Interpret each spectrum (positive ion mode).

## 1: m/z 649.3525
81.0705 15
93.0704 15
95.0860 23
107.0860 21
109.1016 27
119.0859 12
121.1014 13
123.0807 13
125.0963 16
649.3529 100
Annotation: Fragments with one fitting formula: 125.0963 C8H13O+, 123.0807 C8H11O+, 121.1014 C9H13+, 119.0859 C9H11+, 109.1016 C8H13+, 107.0860 C8H11+, 95.0860 C7H11+, 93.0704 C7H9+. Formula candidates: C42H49O6+ 0.45. Eluted at 11.7 min.

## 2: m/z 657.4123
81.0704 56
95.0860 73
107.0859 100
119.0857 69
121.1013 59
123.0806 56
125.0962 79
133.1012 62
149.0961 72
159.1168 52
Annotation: Formula candidates: C35H62O9P+ 0.58. The first would be C35H61O9P as [M+H]+. If C35H62O9P+: fragments: 159.1168 C12H15+, 149.0961 C10H13O+, 133.1012 C10H13+, 125.0962 C8H13O+, 123.0806 C8H11O+, 121.1013 C9H13+, 119.0857 C9H11+, 107.0859 C8H11+, 95.0860 C7H11+, 81.0704 C6H9+. Eluted at 11.6 min.

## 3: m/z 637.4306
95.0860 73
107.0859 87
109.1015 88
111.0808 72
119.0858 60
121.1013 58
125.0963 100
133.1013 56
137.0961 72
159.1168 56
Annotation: Ion formula probably C36H61O9+. (p = 0.77). Eluted at 11.6 min.
Peak formulas, by exact mass: 95.0860 = C7H11+; 107.0859 = C8H11+; 109.1015 = C8H13+; 111.0808 = C7H11O+; 119.0858 = C9H11+; 121.1013 = C9H13+; 125.0963 = C8H13O+; 133.1013 = C10H13+; 137.0961 = C9H13O+; 159.1168 = C12H15+

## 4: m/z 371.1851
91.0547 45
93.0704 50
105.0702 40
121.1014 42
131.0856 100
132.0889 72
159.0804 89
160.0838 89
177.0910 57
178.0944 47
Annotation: Fragments with one fitting formula: 159.0804 C11H11O+, 131.0856 C10H11+, 121.1014 C9H13+, 105.0702 C8H9+, 93.0704 C7H9+, 91.0547 C7H7+. Commonly read as 91.0547 (benzyl or tropylium), though other structures fit. Eluted at 11.6 min.

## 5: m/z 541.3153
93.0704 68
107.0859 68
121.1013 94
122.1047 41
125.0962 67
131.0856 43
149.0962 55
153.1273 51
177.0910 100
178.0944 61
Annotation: Ion formula probably C32H45O7+. (p = 0.86). Eluted at 11.6 min.
Peak formulas, by exact mass: 93.0704 = C7H9+; 107.0859 = C8H11+; 121.1013 = C9H13+; 125.0962 = C8H13O+; 131.0856 = C10H11+; 149.0962 = C10H13O+; 153.1273 = C10H17O+; 177.0910 = C11H13O2+

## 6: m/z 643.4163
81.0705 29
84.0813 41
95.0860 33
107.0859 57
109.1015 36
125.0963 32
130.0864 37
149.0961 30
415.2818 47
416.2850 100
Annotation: Fragments with one fitting formula: 149.0961 C10H13O+, 130.0864 C6H12NO2+, 125.0963 C8H13O+, 109.1015 C8H13+, 107.0859 C8H11+, 95.0860 C7H11+, 84.0813 C5H10N+, 81.0705 C6H9+. Commonly read as 84.0813 (lysine or pipecolate immonium), though other structures fit. Eluted at 11.6 min.

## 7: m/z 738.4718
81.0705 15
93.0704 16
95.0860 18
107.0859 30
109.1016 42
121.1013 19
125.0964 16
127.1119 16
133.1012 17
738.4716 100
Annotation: Fragments with one fitting formula: 133.1012 C10H13+, 127.1119 C8H15O+, 125.0964 C8H13O+, 121.1013 C9H13+, 109.1016 C8H13+, 107.0859 C8H11+, 95.0860 C7H11+, 93.0704 C7H9+. Formula candidates: C47H64NO6+ 0.24. Eluted at 11.9 min.

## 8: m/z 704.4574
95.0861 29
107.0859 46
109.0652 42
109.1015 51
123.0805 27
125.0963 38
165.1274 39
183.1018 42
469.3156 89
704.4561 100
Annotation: Ion formula probably C36H66NO12+. (p = 0.60). Eluted at 11.8 min.
Peak formulas, by exact mass: 95.0861 = C7H11+; 107.0859 = C8H11+; 109.0652 = C7H9O+; 109.1015 = C8H13+; 123.0805 = C8H11O+; 125.0963 = C8H13O+; 165.1274 = C11H17O+; 183.1018 = C10H15O3+; 469.3156 = C26H45O7+; 704.4561 = C36H66NO12+ precursor

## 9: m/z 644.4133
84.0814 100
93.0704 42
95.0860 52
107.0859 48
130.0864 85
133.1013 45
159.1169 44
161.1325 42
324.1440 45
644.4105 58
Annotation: Fragments with one fitting formula: 161.1325 C12H17+, 159.1169 C12H15+, 133.1013 C10H13+, 130.0864 C6H12NO2+, 107.0859 C8H11+, 95.0860 C7H11+, 93.0704 C7H9+, 84.0814 C5H10N+. Commonly read as 84.0814 (lysine or pipecolate immonium), though other structures fit. Formula candidates: C30H63NO11P+ 0.23; C35H59NNaO8+ 0.10. Eluted at 11.9 min.

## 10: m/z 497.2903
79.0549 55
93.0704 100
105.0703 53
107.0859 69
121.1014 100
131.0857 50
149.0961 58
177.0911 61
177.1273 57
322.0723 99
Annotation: Ion formula probably C30H41O6+. Another ion of the same compound would help confirm this. (p = 0.89). Eluted at 11.9 min.
Peak formulas, by exact mass: 79.0549 = C6H7+; 93.0704 = C7H9+; 105.0703 = C8H9+; 107.0859 = C8H11+; 121.1014 = C9H13+; 131.0857 = C10H11+; 149.0961 = C10H13O+; 177.0911 = C11H13O2+; 177.1273 = C12H17O+

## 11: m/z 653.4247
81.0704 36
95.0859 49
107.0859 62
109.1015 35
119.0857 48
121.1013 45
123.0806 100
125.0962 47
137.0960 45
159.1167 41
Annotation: Fragments with one fitting formula: 159.1167 C12H15+, 137.0960 C9H13O+, 125.0962 C8H13O+, 123.0806 C8H11O+, 121.1013 C9H13+, 119.0857 C9H11+, 109.1015 C8H13+, 107.0859 C8H11+, 95.0859 C7H11+, 81.0704 C6H9+. Formula candidates: C36H61O10+ 0.38. Eluted at 11.5 min.

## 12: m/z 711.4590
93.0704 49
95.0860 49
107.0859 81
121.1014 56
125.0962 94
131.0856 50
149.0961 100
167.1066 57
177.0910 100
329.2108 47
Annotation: Formula candidates: C39H68O9P+ 0.60. The first would be C39H67O9P as [M+H]+. If C39H68O9P+: assigned ions: 329.2108 C21H29O3+, 177.0910 C11H13O2+, 167.1066 C10H15O2+, 149.0961 C10H13O+, 131.0856 C10H11+, 125.0962 C8H13O+, 121.1014 C9H13+, 107.0859 C8H11+, 95.0860 C7H11+, 93.0704 C7H9+. Eluted at 11.7 min.

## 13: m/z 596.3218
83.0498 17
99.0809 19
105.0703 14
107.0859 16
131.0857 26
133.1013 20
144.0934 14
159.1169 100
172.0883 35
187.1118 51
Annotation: Formula candidates: C34H46NO8+ 0.82. The first would be C34H45NO8 as [M+H]+. If C34H46NO8+: main product ions: 187.1118 C13H15O+, 159.1169 C12H15+, 133.1013 C10H13+, 131.0857 C10H11+, 107.0859 C8H11+, 105.0703 C8H9+, 99.0809 C6H11O+, 83.0498 C5H7O+. Eluted at 11.6 min.

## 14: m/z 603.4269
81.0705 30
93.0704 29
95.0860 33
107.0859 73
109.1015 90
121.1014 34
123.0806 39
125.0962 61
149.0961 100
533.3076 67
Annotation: Fragments with one fitting formula: 149.0961 C10H13O+, 125.0962 C8H13O+, 123.0806 C8H11O+, 121.1014 C9H13+, 109.1015 C8H13+, 107.0859 C8H11+, 95.0860 C7H11+, 93.0704 C7H9+, 81.0705 C6H9+. Formula candidates: C36H59O7+ 0.20. Eluted at 11.8 min.

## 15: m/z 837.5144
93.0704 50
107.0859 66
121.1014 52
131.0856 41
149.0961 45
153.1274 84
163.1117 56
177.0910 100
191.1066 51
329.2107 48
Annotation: Fragments with one fitting formula: 163.1117 C11H15O+, 153.1274 C10H17O+, 149.0961 C10H13O+, 131.0856 C10H11+, 121.1014 C9H13+, 107.0859 C8H11+, 93.0704 C7H9+. Eluted at 11.7 min.

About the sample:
Source: Streptomyces sp. 11-1-2
Instrument: Q Exactive
Material: agar culture ethyl acetate extract
Genotype: wild type
Time: 14 days
Strain: 11-1-2
Medium: yeast extract-malt extract-starch agar
Data set: Metabolomics of plant pathogen Streptomyces sp. 11-1-2
